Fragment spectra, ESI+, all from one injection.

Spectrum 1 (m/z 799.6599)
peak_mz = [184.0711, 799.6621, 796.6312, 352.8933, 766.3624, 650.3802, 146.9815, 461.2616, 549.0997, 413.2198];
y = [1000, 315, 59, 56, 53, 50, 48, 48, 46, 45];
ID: Ion formula probably C46H92N2O6P+. A better scan would help confirm this. Some main peaks are unassigned, so the spectrum may be mixed. RT = 315 s

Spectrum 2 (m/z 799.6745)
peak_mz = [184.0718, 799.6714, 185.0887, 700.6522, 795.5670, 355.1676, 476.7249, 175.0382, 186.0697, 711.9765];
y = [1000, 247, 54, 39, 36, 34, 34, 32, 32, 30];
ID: Ion formula probably C46H92N2O6P+. RT = 319 s.
Peak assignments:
184.0718 = C5H15NO4P+
799.6714 = C46H92N2O6P+ (precursor)

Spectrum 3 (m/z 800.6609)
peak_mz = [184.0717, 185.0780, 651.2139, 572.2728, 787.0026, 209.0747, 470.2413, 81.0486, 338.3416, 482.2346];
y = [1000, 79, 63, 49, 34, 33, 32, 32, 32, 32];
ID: Ion formula probably C45H91N3O6P+. This ion alone may not settle the call. RT = 350 s

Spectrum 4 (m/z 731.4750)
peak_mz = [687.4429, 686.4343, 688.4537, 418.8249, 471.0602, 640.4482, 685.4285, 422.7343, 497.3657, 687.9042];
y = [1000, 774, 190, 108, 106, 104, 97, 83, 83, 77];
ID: Candidate ion formulas, none certain: C42H67O10+ 0.13. RT = 387 s

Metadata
Species: Homo sapiens
Instrument: maXis
Preparation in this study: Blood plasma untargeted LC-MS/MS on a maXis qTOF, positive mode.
Run details: method: LC-MS/MS positive mode maXis; material: blood plasma; clinical group: after antibiotics; treatment: probe drugs (omeprazole, dextromethorphan, caffeine, midazolam); time: 480 min after dosing
Dataset: INN - Drug Metabolism Blood
